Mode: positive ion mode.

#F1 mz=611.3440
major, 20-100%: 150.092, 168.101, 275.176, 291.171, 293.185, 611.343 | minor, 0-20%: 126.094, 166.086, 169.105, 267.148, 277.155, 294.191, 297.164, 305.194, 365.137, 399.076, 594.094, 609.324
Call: C33H47N4O7+; most likely C33H46N4O7 as [M+H]+. No structure assigned. Confidence 0.78. Retention time: 247 s.
Fragment ions: 611.343 = precursor; 365.137 = C20H19N3O4+•; 297.164 = C23H21+; 293.185 = C16H25N2O3+; 291.171 = C16H23N2O3+; 277.155 = C15H21N2O3+; 275.176 = C16H23N2O2+; 168.101 = C9H14NO2+; 166.086 = C9H12NO2+; 150.092 = C9H12NO+

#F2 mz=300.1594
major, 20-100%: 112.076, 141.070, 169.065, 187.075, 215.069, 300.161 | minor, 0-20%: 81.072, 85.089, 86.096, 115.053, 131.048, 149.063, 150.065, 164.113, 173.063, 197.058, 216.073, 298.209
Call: Ion formula C18H22NO3+; adduct and structure open. A better scan would help confirm this. Confidence 0.95. Retention time: 247 s.
Ranked candidates for C18H21NO3 [M+H]+: 0.06 O=c1oc2c(CN3CCCCC3)c(O)ccc2c2c1CCC2; 0.05 O=C(c1coc2ccc(O)c(CN3CCCCC3)c12)C1CC1; 0.04 O=C(C=CC=CC=Cc1ccc(O)c(O)c1)N1CCCCC1; 0.85 not listed
Fragment ions: 300.161 = precursor; 187.075 = C12H11O2+ loss of C6H11NO; 169.065 = C12H9O+ loss of C6H13NO2; 141.070 = C11H9+ loss of C7H13NO3; 112.076 = C6H10NO+ loss of C12H12O2; 86.096 = C5H12N+

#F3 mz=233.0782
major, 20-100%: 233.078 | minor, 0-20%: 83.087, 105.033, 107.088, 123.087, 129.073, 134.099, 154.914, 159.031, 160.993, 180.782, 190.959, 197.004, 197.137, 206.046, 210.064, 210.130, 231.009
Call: Ion formula C11H14NaO4+; adduct and structure open. Another ion of the same compound would help confirm this. Retention time: 248 s.

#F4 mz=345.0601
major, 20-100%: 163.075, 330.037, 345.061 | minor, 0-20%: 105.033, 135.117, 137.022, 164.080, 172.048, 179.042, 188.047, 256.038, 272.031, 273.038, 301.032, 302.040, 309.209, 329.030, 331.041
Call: C17H13O8+; most likely C17H12O8 as [M+H]+. No structure assigned. Confidence 0.88. Retention time: 246 s.
Ranked candidates for C17H12O8 [M+H]+: 0.07 5,3',4'-Trihydroxy-3-methoxy-6,7-methylenedioxyflavone, COc1c(-c2ccc(O)c(O)c2)oc2cc3c(c(O)c2c1=O)OCO3; 0.03 Wharangin, COc1c(-c2ccc(O)c(O)c2)oc2c3c(cc(O)c2c1=O)OCO3; 0.90 not listed
Fragment ions: 345.061 = precursor; 330.037 = C16H10O8+•; 329.030 = C16H9O8+ loss of CH4; 105.033 = C7H5O+

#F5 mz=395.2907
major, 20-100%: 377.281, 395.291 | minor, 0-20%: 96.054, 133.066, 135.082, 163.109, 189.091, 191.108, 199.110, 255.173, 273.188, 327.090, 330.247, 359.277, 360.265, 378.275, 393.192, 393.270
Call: Ion formula probably C22H39N2O4+. A better scan would help confirm this. Retention time: 244 s.

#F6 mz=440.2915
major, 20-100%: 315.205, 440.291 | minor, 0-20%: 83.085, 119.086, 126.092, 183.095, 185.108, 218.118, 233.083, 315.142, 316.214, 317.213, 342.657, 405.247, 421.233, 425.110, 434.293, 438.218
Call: Ion formula probably C26H38N3O3+. A better scan would help confirm this. Retention time: 244 s.

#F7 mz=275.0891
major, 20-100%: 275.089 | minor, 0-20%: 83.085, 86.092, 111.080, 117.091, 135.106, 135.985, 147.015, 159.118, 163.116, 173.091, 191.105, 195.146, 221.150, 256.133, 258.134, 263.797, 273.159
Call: Ion formula probably C13H16NaO5+. Another ion of the same compound would help confirm this. Retention time: 245 s.

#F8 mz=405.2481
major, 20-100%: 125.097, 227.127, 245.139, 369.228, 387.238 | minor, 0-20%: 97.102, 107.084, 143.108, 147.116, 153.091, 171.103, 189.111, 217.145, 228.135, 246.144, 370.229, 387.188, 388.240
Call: Ion formula probably C20H37O8+. Retention time: 243 s.
Fragment ions: 387.238 = C20H35O7+ loss of H2O; 369.228 = C20H33O6+ loss of 2 H2O; 245.139 = C12H21O5+ loss of C8H16O3; 153.091 = C9H13O2+; 147.116 = C11H15+; 125.097 = C8H13O+; 97.102 = C7H13+

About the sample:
Species: Homo sapiens
Mass spectrometer: maXis
Material: feces
Data set: Danone fermentation study
